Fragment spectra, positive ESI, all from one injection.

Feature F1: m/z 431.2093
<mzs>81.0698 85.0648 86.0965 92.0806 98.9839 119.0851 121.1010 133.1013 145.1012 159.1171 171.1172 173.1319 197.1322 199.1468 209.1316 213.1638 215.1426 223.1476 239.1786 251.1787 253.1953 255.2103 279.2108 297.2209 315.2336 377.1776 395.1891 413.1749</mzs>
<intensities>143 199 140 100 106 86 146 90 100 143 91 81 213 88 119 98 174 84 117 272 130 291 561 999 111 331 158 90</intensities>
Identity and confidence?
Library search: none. Candidate ion formulas, none certain: C24H32ClN2O3+ (93% of fragment height). Neutral losses: 2 H2O to 395.1891, 3 H2O to 377.1776. By mass alone: 173.1319 C13H17+, 171.1172 C13H15+, 159.1171 C12H15+, 145.1012 C11H13+, 133.1013 C10H13+, 121.1010 C9H13+, 119.0851 C9H11+, 86.0965 C5H12N+, 85.0648 C5H9O+, 81.0698 C6H9+. Observed at 527 s.

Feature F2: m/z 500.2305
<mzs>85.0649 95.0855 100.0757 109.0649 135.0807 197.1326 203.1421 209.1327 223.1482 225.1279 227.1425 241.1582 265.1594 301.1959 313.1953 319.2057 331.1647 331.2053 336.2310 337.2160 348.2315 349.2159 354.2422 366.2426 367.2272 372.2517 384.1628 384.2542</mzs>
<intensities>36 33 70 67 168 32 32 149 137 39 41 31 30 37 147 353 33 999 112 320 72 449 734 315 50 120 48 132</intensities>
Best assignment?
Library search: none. No confident formula. By mass alone: 135.0807 C9H11O+, 109.0649 C7H9O+, 100.0757 C5H10NO+. Observed at 527 s.

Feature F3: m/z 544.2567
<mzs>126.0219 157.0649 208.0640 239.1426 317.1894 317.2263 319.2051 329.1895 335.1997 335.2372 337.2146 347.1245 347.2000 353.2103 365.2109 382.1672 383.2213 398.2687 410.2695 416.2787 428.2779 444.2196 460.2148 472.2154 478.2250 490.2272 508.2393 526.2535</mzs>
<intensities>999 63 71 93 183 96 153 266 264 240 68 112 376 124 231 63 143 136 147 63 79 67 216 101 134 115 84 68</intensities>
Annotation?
Ion C26H42NO9S+, likely [M+H]+ of C26H41NO9S; structure open. Likely class: Steroids and steroid derivatives. (p = 0.89). Observed at 528 s.
Peaks: 126.0219 = C2H8NO3S+ | 157.0649 = C11H9O+ | 208.0640 = C7H14NO4S+ | 239.1426 = C17H19O+ | 317.1894 = C23H25O+ | 317.2263 = C24H29+ | 319.2051 = C23H27O+ | 329.1895 = C24H25O+ | 335.1997 = C23H27O2+ | 335.2372 = C24H31O+ | 347.2000 = C24H27O2+ | 353.2103 = C23H29O3+ | 365.2109 = C24H29O3+ | 382.1672 = C19H28NO5S+ | 383.2213 = C24H31O4+ | 398.2687 = C25H36NO3+ | 416.2787 = C25H38NO4+ | 444.2196 = C25H34NO4S+ | 460.2148 = C25H34NO5S+ (loss of CH8O4) | 472.2154 = C26H34NO5S+ (loss of H8O4) | 478.2250 = C25H36NO6S+ (loss of CH6O3) | 490.2272 = C26H36NO6S+ (loss of 3 H2O)

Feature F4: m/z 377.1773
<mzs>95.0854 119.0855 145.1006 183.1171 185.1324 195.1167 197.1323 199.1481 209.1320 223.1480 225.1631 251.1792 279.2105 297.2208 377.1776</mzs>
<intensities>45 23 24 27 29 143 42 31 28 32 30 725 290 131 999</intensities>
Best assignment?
Best ion formula, uncertain: C21H29O4S+. This ion alone may not settle the call. (p = 0.75). Observed at 529 s.
Peaks: 95.0854 = C7H11+ | 195.1167 = C15H15+ | 197.1323 = C15H17+ | 199.1481 = C15H19+ | 223.1480 = C17H19+ | 225.1631 = C17H21+ | 251.1792 = C19H23+ | 279.2105 = C21H27+ (loss of H2O4S) | 297.2208 = C21H29O+ (loss of SO3) | 377.1776 = C21H29O4S+ precursor

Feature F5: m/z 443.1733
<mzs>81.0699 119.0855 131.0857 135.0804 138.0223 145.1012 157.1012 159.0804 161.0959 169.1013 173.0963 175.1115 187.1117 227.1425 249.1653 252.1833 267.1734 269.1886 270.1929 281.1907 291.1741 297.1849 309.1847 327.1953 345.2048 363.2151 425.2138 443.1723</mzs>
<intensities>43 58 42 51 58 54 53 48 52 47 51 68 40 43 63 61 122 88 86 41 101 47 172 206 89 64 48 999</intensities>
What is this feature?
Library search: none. No confident formula. By mass alone: 169.1013 C13H13+, 157.1012 C12H13+, 145.1012 C11H13+, 135.0804 C9H11O+, 131.0857 C10H11+, 119.0855 C9H11+, 81.0699 C6H9+. Observed at 529 s.

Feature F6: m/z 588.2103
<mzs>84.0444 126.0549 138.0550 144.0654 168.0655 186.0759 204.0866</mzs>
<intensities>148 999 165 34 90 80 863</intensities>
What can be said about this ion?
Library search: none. Candidate ion formulas, none certain: C22H38NO17+ (100% of fragment height). By mass alone: 168.0655 C8H10NO3+, 138.0550 C7H8NO2+, 126.0549 C6H8NO2+, 84.0444 C4H6NO+. Observed at 529 s.

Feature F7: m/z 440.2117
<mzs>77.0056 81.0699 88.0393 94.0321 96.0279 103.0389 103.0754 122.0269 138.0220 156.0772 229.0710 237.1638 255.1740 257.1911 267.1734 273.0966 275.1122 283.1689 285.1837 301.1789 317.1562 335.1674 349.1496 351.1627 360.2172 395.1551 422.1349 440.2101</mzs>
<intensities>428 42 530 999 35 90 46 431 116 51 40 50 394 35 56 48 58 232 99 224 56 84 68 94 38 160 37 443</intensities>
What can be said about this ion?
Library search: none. No confident formula. Neutral losses: C2H7N to 395.1551. By mass alone: 103.0389 C4H7O3+, 88.0393 C3H6NO2+. Observed at 529 s.

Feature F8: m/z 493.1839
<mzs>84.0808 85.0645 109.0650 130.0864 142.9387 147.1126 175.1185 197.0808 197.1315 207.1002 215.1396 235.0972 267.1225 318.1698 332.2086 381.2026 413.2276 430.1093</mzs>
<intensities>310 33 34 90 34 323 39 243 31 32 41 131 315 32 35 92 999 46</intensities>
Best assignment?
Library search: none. Candidate ion formulas, none certain: C19H30N6NaO6S+ (86% of fragment height). The first would be C19H30N6O6S as [M+Na]+. If C19H30N6NaO6S+: main product ions: 413.2276 C19H30N6NaO3+, 147.1126 C6H15N2O2+, 130.0864 C6H12NO2+, 84.0808 C5H10N+. Neutral losses: SO3 to 413.2276. Observed at 530 s.

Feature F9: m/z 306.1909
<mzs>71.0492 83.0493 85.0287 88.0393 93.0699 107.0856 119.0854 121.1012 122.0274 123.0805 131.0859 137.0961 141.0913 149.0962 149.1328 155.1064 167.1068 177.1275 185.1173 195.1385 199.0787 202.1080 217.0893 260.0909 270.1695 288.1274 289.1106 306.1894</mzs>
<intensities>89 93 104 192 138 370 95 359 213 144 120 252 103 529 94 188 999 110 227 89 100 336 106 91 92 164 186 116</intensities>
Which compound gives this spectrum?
Ion C14H28NO6+, likely [M+H]+ of C14H27NO6; structure open. A better scan would help confirm this. (p = 0.87). Observed at 530 s.
Peaks: 71.0492 = C4H7O+ | 83.0493 = C5H7O+ | 85.0287 = C4H5O2+ | 88.0393 = C3H6NO2+ | 93.0699 = C7H9+ | 107.0856 = C8H11+ | 119.0854 = C9H11+ | 121.1012 = C9H13+ | 123.0805 = C8H11O+ | 131.0859 = C10H11+ | 137.0961 = C9H13O+ | 141.0913 = C8H13O2+ | 149.0962 = C10H13O+ | 149.1328 = C11H17+ | 155.1064 = C9H15O2+ | 167.1068 = C10H15O2+ | 177.1275 = C12H17O+ | 185.1173 = C10H17O3+ | 195.1385 = C12H19O2+ | 202.1080 = C9H16NO4+ | 270.1695 = C14H24NO4+ (loss of 2 H2O) | 306.1894 = C14H28NO6+ precursor

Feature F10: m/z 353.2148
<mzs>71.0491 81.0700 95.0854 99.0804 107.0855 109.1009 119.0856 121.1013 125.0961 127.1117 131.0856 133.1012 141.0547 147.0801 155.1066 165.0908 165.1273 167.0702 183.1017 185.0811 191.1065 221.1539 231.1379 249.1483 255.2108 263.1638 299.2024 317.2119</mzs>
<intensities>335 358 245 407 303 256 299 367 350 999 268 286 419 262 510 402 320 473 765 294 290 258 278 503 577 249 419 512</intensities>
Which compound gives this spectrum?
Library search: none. Candidate ion formulas, none certain: C20H33O3S+ (91% of fragment height). By mass alone: 165.1273 C11H17O+, 155.1066 C9H15O2+, 141.0547 C7H9O3+, 133.1012 C10H13+, 131.0856 C10H11+, 127.1117 C8H15O+, 125.0961 C8H13O+, 121.1013 C9H13+, 119.0856 C9H11+, 109.1009 C8H13+, 107.0855 C8H11+, 99.0804 C6H11O+, 95.0854 C7H11+, 81.0700 C6H9+, 71.0491 C4H7O+. Observed at 530 s.

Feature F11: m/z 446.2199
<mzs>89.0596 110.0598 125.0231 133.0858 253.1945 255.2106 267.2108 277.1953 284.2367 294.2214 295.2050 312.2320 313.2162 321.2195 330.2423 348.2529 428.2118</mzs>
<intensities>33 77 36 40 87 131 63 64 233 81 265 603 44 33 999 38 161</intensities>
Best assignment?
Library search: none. Candidate ion formulas, none certain: C24H33ClN3O3+ (88% of fragment height). By mass alone: 110.0598 C6H8NO+. Observed at 531 s.

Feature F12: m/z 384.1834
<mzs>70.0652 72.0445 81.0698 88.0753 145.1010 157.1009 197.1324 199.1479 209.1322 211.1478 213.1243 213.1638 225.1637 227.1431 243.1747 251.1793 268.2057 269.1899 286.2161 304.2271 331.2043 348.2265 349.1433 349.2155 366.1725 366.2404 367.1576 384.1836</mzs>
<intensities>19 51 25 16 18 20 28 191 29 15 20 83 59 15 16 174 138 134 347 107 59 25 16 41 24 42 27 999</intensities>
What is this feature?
Ion C19H30NO5S+, likely [M+H]+ of C19H29NO5S; structure open. Likely class: Steroids and steroid derivatives. (p = 0.82). Observed at 531 s.
Peaks: 70.0652 = C4H8N+ | 72.0445 = C3H6NO+ | 81.0698 = C6H9+ | 88.0753 = C4H10NO+ | 145.1010 = C11H13+ | 157.1009 = C12H13+ | 197.1324 = C15H17+ | 199.1479 = C15H19+ | 209.1322 = C16H17+ | 211.1478 = C16H19+ | 213.1638 = C16H21+ | 225.1637 = C17H21+ | 227.1431 = C16H19O+ | 243.1747 = C17H23O+ | 286.2161 = C19H28NO+ (loss of H2O4S) | 304.2271 = C19H30NO2+ (loss of SO3) | 366.1725 = C19H28NO4S+ (loss of H2O) | 367.1576 = C19H27O5S+ (loss of NH3) | 384.1836 = C19H30NO5S+ precursor

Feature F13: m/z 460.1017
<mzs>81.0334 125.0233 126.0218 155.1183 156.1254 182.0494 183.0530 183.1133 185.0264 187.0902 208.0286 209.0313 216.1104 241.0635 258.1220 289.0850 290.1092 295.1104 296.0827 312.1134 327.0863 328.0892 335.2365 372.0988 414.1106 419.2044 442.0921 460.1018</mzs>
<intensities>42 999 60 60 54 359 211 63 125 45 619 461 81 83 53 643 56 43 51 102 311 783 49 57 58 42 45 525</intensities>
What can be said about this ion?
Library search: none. No confident formula. By mass alone: 155.1183 C8H15N2O+, 125.0233 C6H5O3+. Observed at 531 s.

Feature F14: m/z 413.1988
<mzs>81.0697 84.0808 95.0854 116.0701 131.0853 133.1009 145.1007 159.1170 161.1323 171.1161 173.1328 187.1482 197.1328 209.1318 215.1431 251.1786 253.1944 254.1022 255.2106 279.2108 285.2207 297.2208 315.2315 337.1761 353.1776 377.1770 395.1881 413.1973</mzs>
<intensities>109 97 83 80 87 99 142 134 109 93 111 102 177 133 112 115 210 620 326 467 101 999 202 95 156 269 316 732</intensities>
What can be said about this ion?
Best ion formula, uncertain: C21H33O6S+. (p = 0.63). Observed at 531 s.
Peaks: 81.0697 = C6H9+ | 95.0854 = C7H11+ | 131.0853 = C10H11+ | 133.1009 = C10H13+ | 145.1007 = C11H13+ | 159.1170 = C12H15+ | 161.1323 = C12H17+ | 171.1161 = C13H15+ | 173.1328 = C13H17+ | 187.1482 = C14H19+ | 197.1328 = C15H17+ | 209.1318 = C16H17+ | 215.1431 = C15H19O+ | 251.1786 = C19H23+ | 253.1944 = C19H25+ | 255.2106 = C19H27+ | 285.2207 = C20H29O+ | 315.2315 = C21H31O2+ (loss of H2O4S) | 353.1776 = C19H29O4S+ (loss of C2H4O2) | 377.1770 = C21H29O4S+ (loss of 2 H2O) | 395.1881 = C21H31O5S+ (loss of H2O) | 413.1973 = C21H33O6S+ precursor

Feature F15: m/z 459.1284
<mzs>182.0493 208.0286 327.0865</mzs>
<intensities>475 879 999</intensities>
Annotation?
Likely CSc1nc(NC(=O)NC(C(=O)O)C(C)O)c2ncn(C3OC(CO)C(O)C3O)c2n1 (C16H22N6O8S, [M+H]+). Likely class: Purine nucleosides. (p = 0.74). Observed at 532 s.
Candidates for C16H22N6O8S [M+H]+, with the chance of each: CSc1nc(NC(=O)NC(C(=O)O)C(C)O)c2ncn(C3OC(CO)C(O)C3O)c2n1 74% | something else 26%
Peaks: 182.0493 = C6H8N5S+ | 208.0286 = C7H6N5OS+ | 327.0865 = C11H15N6O4S+ (piece *n1cnc2c(NC(=O)NC(C(=O)O)C(C)O)nc(SC)nc21)

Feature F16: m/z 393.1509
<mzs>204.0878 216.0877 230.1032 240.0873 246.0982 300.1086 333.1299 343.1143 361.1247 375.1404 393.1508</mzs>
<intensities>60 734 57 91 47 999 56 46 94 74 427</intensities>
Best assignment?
[M+H]+ of C16H20N6O6; best candidate, uncertain: COC(=O)NC(C(=O)OC)C(O)Cc1c(C)nc2n(C)c3nc[nH]c3c(=O)n12. Likely class: Carboxylic acids and derivatives. (p = 0.67). Observed at 532 s.
Candidates for C16H20N6O6 [M+H]+, with the chance of each: COC(=O)NC(C(=O)OC)C(O)Cc1c(C)nc2n(C)c3nc[nH]c3c(=O)n12 67% | COC(=O)NC(CC(O)c1c(C)nc2n(C)c3nc[nH]c3c(=O)n12)C(=O)OC (in silico) 3% | something else 30%
Peaks: 204.0878 = C9H10N5O+ | 216.0877 = C10H10N5O+ | 230.1032 = C11H12N5O+ | 246.0982 = C11H12N5O2+ | 300.1086 = C14H14N5O3+ (loss of C2H7NO3) | 333.1299 = C14H17N6O4+ (loss of C2H4O2) | 343.1143 = C15H15N6O4+ (loss of CH6O2) | 361.1247 = C15H17N6O5+ (loss of CH4O) | 375.1404 = C16H19N6O5+ (loss of H2O) | 393.1508 = C16H21N6O6+ precursor

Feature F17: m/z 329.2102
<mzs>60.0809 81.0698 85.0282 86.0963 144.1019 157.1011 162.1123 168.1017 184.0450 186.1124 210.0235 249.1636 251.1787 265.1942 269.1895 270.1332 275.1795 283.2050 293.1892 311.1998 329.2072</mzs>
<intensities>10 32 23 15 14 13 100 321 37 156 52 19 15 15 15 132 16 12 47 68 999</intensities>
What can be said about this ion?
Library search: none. No confident formula. Neutral losses: H2O to 311.1998, 2 H2O to 293.1892. By mass alone: 85.0282 C4H5O2+, 81.0698 C6H9+. Observed at 534 s.

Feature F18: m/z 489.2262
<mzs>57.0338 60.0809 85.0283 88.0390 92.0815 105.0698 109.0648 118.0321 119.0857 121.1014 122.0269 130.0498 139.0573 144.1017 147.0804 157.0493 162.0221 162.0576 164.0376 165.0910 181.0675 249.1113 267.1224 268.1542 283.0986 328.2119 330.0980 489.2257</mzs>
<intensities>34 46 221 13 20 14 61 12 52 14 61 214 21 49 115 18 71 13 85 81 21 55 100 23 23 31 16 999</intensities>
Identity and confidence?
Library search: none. Candidate ion formulas, none certain: C22H37N2O8S+ (97% of fragment height). By mass alone: 144.1017 C7H14NO2+, 130.0498 C5H8NO3+, 121.1014 C9H13+, 119.0857 C9H11+, 109.0648 C7H9O+, 105.0698 C8H9+, 88.0390 C3H6NO2+, 85.0283 C4H5O2+, 60.0809 C3H10N+, 57.0338 C3H5O+. Possible markers: 85.0283 (the acylcarnitine marker). Observed at 534 s.

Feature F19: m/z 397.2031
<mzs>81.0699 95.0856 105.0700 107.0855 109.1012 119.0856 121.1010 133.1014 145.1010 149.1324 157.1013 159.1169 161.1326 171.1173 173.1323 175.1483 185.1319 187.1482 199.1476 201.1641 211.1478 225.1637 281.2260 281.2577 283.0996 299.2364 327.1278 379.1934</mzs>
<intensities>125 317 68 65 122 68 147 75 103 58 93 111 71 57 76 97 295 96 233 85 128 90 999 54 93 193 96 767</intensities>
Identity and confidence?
Ion C21H33O5S+, likely [M+H]+ of C21H32O5S; structure open. Likely class: Steroids and steroid derivatives. (p = 0.79). Observed at 535 s.
Candidates for C21H32O5S [M+H]+, with the chance of each: CC(=O)C1=CCC2C3CCC4CC(OS(=O)(=O)O)CCC4(C)C3CCC12C (in silico) 9% | CC(=O)C1CCC2C3CC=C4CCCC(OS(=O)(=O)O)C4(C)C3CCC12C 3% | something else 88%
Peaks: 81.0699 = C6H9+ | 95.0856 = C7H11+ | 105.0700 = C8H9+ | 107.0855 = C8H11+ | 109.1012 = C8H13+ | 119.0856 = C9H11+ | 121.1010 = C9H13+ | 133.1014 = C10H13+ | 145.1010 = C11H13+ | 149.1324 = C11H17+ | 157.1013 = C12H13+ | 159.1169 = C12H15+ | 161.1326 = C12H17+ | 171.1173 = C13H15+ | 173.1323 = C13H17+ | 175.1483 = C13H19+ | 185.1319 = C14H17+ | 187.1482 = C14H19+ | 199.1476 = C15H19+ | 201.1641 = C15H21+ | 211.1478 = C16H19+ | 225.1637 = C17H21+ | 283.0996 = C14H19O4S+ | 299.2364 = C21H31O+ (loss of H2O4S) | 379.1934 = C21H31O4S+ (loss of H2O)

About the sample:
Organism or sample type: Homo sapiens
Sample metadata: material: meconium; method: LC-MS/MS positive, data-dependent MS2 setting IE0
Study: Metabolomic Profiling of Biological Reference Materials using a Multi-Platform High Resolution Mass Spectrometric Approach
Tags: Metabolomics, Biofluid
